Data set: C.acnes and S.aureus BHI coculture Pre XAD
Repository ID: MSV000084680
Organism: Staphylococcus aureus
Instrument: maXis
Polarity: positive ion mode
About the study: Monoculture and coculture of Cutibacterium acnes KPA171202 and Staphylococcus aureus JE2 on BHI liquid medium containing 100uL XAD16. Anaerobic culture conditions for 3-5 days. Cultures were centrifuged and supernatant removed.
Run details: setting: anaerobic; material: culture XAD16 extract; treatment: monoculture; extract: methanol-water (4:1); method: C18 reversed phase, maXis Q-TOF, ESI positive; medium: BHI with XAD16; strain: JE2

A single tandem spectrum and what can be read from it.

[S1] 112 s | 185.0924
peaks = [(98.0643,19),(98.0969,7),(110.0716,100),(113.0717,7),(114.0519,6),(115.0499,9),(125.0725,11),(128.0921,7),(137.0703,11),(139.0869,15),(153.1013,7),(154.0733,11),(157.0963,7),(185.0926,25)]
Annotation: Ion formula C8H13N2O3+; adduct and structure open. A better scan would help confirm this.
